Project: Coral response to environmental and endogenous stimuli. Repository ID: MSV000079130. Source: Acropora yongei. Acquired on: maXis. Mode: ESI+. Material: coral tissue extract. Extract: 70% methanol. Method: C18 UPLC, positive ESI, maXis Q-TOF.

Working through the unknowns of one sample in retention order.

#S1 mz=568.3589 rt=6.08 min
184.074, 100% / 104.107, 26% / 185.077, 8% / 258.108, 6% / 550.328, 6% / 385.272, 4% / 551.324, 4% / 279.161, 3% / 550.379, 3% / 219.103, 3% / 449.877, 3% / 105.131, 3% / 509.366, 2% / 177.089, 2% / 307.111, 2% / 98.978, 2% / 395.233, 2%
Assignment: Tentative composition C27H55NO9P+. Confidence 0.61.
Assigned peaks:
- 258.108 = C8H21NO6P+
- 104.107 = C5H14NO+

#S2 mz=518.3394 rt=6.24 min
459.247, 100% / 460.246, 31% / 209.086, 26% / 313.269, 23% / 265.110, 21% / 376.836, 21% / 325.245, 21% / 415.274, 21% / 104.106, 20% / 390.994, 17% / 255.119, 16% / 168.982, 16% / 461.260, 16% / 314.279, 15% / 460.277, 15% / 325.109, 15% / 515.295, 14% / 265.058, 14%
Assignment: Tentative composition C23H52NO9S+. The call may need more than this one scan.

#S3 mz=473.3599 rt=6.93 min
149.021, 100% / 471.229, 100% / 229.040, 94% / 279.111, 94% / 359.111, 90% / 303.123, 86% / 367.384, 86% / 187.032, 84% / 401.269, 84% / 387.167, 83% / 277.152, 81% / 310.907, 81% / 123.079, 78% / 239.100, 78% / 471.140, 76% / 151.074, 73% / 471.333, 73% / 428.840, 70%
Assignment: Tentative composition C30H49O4+. This scan alone may not settle the call. Some main peaks are unassigned, so the spectrum may be mixed.

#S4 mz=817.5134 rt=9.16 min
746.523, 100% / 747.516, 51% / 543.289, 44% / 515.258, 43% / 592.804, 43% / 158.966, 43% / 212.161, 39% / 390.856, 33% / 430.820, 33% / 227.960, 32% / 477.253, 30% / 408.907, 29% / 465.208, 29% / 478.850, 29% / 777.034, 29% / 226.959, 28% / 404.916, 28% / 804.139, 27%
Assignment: Tentative composition C45H79KO8P+. This ion alone may not settle the call.

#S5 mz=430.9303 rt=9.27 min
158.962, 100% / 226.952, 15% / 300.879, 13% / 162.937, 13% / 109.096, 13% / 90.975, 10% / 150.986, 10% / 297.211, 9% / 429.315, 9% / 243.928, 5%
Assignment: Likely inorganic or metal-containing ion. Confidence 0.80.

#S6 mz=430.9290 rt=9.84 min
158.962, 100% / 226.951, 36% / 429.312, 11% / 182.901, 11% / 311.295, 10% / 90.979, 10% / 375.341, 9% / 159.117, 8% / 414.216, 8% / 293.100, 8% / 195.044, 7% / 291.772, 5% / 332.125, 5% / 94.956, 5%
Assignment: Likely inorganic or metal-containing ion. Confidence 0.80.

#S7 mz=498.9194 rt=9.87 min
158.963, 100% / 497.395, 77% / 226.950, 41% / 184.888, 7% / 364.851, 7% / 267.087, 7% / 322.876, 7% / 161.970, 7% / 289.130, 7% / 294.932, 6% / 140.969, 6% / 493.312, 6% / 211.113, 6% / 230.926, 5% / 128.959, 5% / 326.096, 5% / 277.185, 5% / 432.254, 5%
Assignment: Likely inorganic or metal-containing ion. This scan alone may not settle the call. Confidence 0.69.

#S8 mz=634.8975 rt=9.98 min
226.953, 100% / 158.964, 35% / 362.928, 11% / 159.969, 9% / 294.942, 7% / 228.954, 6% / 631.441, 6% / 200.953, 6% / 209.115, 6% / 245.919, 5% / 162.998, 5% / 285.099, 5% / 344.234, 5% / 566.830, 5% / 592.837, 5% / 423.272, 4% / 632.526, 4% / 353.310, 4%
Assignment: Likely inorganic or metal-containing ion. This scan alone may not settle the call. Confidence 0.78.

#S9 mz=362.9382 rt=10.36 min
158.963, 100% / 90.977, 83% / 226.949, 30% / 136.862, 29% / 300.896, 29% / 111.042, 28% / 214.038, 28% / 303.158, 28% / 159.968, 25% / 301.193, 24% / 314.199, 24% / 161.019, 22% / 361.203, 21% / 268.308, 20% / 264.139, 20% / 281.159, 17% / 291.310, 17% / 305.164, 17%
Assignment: Likely inorganic or metal-containing ion. This scan alone may not settle the call. Confidence 0.75.

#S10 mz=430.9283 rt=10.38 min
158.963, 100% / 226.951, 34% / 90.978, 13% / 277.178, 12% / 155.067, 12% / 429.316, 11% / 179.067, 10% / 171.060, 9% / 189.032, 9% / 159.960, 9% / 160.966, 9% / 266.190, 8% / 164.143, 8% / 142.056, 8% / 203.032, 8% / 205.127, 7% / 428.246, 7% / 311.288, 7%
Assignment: Likely inorganic or metal-containing ion. This scan alone may not settle the call. Confidence 0.67.

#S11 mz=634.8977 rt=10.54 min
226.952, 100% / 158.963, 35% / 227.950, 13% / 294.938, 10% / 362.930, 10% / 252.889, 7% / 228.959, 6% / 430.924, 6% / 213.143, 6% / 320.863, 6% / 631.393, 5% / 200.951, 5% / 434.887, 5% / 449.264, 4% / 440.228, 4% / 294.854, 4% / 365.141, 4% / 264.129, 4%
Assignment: Likely inorganic or metal-containing ion. Confidence 0.80.

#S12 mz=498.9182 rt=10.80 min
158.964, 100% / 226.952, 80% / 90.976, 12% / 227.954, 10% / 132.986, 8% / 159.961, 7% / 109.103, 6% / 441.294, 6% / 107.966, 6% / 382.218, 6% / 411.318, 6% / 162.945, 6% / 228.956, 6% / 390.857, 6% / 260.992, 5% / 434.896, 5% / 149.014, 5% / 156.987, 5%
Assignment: Likely inorganic or metal-containing ion. Confidence 0.80.

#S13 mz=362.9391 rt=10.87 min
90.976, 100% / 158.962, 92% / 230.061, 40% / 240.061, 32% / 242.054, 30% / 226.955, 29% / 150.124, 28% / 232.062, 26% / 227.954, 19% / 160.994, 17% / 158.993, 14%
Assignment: Likely inorganic or metal-containing ion. This scan alone may not settle the call. Confidence 0.61.

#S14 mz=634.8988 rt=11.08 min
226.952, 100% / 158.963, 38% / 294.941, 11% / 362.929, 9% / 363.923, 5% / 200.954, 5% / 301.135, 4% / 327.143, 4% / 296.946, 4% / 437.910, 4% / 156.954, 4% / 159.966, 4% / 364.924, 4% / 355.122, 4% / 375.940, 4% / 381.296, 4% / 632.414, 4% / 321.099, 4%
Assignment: Likely inorganic or metal-containing ion. Confidence 0.80.

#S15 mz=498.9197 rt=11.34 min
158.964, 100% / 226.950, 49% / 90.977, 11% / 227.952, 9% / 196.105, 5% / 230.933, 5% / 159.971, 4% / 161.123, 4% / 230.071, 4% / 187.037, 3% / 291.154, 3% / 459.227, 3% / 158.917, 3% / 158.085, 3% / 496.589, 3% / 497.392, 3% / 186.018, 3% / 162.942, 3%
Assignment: Likely inorganic or metal-containing ion. This scan alone may not settle the call. Confidence 0.76.

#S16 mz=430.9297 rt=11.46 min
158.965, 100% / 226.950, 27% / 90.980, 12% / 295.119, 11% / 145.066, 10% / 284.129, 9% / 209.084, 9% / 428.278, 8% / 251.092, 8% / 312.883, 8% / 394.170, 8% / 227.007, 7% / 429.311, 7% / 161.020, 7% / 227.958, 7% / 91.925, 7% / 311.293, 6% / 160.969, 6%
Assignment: Likely inorganic or metal-containing ion. This scan alone may not settle the call. Confidence 0.66.

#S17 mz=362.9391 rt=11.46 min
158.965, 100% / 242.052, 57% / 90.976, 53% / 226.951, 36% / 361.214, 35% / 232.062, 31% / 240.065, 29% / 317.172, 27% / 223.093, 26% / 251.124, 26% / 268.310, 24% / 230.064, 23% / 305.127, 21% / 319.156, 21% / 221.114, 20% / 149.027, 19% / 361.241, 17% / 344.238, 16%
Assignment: Likely inorganic or metal-containing ion. This scan alone may not settle the call. Confidence 0.71.

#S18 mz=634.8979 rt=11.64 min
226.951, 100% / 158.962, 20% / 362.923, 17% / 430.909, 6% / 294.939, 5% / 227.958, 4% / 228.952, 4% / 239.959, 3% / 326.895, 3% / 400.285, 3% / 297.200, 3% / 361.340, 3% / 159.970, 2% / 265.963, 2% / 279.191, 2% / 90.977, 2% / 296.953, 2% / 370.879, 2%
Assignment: Likely inorganic or metal-containing ion. Confidence 0.80.

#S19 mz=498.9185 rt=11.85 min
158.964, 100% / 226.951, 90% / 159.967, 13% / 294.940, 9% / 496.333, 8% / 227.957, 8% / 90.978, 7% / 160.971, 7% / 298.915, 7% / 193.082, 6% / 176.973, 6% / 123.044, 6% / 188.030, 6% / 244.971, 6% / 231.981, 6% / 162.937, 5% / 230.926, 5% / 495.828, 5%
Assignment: Likely inorganic or metal-containing ion. Confidence 0.80.

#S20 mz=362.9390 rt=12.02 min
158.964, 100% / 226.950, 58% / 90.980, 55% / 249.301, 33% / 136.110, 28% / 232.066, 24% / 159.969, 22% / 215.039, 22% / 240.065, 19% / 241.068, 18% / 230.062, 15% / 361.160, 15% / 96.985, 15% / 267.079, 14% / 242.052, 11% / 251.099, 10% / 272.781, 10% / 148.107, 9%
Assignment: Likely inorganic or metal-containing ion. This scan alone may not settle the call. Confidence 0.69.

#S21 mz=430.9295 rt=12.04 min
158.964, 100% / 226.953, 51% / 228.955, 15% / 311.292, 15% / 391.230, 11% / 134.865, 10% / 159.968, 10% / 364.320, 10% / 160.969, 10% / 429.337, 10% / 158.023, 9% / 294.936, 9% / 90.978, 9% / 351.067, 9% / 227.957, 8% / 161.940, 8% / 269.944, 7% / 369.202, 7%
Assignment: Likely inorganic or metal-containing ion. Confidence 0.80.

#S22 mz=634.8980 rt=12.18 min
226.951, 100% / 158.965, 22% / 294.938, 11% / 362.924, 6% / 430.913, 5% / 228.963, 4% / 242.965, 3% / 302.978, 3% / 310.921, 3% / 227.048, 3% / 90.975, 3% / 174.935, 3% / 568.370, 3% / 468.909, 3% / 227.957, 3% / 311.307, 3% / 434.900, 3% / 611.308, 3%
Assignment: Likely inorganic or metal-containing ion. Confidence 0.80.

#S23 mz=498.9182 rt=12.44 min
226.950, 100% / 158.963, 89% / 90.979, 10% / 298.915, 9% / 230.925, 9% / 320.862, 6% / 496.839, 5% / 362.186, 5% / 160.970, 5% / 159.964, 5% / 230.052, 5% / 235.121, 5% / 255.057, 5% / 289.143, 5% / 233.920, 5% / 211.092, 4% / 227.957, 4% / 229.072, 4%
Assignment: Likely inorganic or metal-containing ion. Confidence 0.80.

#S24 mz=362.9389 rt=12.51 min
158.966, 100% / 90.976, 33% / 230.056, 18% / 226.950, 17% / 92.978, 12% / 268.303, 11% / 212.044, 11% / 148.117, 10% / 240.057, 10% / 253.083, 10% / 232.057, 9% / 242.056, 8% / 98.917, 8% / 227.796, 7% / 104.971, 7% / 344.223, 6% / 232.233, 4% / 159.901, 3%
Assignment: Likely inorganic or metal-containing ion. Confidence 0.80.

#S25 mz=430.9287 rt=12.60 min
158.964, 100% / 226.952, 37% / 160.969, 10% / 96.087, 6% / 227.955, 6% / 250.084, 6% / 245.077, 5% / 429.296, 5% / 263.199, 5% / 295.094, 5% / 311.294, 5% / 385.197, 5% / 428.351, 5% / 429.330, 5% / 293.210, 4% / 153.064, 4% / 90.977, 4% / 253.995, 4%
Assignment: Likely inorganic or metal-containing ion. Confidence 0.80.
